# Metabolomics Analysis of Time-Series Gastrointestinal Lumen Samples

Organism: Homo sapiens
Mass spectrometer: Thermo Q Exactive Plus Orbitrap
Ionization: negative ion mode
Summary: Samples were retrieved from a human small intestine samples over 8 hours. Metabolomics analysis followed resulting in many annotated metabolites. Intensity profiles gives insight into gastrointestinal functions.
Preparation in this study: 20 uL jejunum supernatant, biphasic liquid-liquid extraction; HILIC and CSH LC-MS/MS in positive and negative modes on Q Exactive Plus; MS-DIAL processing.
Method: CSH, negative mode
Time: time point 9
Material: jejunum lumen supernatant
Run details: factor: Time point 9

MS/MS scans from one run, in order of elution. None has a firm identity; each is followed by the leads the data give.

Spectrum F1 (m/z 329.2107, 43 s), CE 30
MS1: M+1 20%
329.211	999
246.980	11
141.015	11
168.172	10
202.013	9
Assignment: Tentative composition C21H29O3-.

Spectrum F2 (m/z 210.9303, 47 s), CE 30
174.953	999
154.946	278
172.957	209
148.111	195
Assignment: Reads as inorganic or metal-containing ion.

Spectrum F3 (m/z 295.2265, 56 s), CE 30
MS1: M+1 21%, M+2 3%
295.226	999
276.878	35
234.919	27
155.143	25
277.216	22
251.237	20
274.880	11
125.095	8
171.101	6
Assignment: Composition C18H31O3-; not identified further.
Fragment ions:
  125.095: C8H13O-
  155.143: C10H19O-
  171.101: C9H15O3-
  251.237: C17H31O- loss of CO2
  277.216: C18H29O2- loss of H2O
  295.226: precursor

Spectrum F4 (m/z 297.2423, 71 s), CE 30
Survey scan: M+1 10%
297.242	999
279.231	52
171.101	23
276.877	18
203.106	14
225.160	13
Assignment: Composition C18H33O3-; not identified further.

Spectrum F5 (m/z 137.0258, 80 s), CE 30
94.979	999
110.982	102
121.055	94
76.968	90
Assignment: Reads as inorganic or metal-containing ion.

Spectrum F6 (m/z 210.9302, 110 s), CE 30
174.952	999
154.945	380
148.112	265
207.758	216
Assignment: Reads as inorganic or metal-containing ion.

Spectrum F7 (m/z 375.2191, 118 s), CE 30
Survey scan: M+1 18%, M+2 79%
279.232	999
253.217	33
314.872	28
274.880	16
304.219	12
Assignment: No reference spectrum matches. Ranked ion formulas (unconfirmed): C19H35O5S- (74% of fragment height).

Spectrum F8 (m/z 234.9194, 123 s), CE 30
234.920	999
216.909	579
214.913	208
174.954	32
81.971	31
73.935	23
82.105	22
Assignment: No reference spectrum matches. No confident formula. Precursor loses H2O to 216.909, HF to 214.913.

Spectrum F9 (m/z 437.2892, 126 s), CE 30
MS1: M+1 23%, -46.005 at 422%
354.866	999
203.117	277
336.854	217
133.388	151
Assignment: Tentative composition C25H41O6-. Much of the strong signal is not assigned to this ion.

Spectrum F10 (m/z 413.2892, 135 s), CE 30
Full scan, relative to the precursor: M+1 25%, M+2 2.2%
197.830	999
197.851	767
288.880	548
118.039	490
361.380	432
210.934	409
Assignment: Tentative composition C23H41O6-. This scan alone may not settle the call. Much of the strong signal is not assigned to this ion.

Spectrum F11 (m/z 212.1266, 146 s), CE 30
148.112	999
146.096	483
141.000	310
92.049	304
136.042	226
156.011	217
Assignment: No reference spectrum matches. No confident formula. The spectrum may be mixed.

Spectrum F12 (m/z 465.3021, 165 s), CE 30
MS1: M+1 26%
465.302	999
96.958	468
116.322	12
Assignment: Composition C27H45O4S-; not identified further. This scan alone may not settle the call.

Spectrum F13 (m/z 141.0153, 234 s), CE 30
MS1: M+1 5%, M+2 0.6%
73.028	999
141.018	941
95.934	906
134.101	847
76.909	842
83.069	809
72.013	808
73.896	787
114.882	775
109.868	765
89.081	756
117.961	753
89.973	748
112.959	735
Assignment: Reads as inorganic or metal-containing ion.

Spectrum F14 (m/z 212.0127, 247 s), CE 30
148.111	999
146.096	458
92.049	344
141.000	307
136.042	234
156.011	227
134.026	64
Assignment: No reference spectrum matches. No confident formula. The spectrum may be mixed.

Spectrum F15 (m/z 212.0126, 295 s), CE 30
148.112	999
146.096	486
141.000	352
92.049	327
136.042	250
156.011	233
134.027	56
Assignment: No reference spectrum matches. No confident formula. The spectrum may be mixed.

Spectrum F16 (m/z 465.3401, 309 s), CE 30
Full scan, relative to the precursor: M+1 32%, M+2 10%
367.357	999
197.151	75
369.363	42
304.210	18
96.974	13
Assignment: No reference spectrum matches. Ranked ion formulas (unconfirmed): C28H49O3S- (64% of fragment height). The first would be C28H50O3S as [M-H]-.

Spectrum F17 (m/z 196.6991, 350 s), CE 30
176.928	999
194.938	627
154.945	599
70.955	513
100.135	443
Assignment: Reads as inorganic or metal-containing ion.

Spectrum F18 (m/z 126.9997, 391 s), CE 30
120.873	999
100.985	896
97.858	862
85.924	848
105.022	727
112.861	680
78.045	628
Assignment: Reads as inorganic or metal-containing ion.

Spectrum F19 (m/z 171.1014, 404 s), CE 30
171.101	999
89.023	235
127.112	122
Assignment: Tentative composition C9H15O3-.

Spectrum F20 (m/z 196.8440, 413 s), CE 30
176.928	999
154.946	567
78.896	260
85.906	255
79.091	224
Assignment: Reads as inorganic or metal-containing ion.

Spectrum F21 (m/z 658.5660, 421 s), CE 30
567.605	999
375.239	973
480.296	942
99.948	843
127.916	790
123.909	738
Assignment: Reads as inorganic or metal-containing ion. The spectrum may be mixed.

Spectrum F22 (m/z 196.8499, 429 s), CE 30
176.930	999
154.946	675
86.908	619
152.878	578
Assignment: Reads as inorganic or metal-containing ion.

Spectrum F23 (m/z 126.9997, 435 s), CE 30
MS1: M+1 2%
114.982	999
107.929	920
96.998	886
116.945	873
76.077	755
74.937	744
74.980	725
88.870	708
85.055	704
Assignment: Reads as inorganic or metal-containing ion.

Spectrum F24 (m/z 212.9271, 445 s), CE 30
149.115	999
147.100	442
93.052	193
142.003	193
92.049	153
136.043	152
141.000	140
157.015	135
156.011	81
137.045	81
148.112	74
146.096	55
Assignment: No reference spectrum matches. No confident formula. The spectrum may be mixed.

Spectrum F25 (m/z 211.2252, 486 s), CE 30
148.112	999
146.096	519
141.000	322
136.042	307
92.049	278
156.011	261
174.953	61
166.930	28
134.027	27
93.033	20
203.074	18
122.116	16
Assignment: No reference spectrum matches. No confident formula.

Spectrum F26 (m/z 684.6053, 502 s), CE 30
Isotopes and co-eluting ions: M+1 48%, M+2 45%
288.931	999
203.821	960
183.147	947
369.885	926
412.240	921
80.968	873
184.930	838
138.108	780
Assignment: Reads as inorganic or metal-containing ion.

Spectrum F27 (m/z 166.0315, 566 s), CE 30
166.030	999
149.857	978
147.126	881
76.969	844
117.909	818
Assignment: Reads as inorganic or metal-containing ion.

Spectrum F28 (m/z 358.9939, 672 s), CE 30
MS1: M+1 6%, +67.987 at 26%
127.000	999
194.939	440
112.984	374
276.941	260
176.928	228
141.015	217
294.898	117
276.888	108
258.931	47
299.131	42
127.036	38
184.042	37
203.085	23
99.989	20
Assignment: Likely salt cluster ion: C8H9O8F3Na3-.

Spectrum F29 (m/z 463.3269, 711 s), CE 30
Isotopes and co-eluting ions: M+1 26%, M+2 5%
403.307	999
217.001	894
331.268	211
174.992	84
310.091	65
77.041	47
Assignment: Tentative composition C24H47O8-. This scan alone may not settle the call.
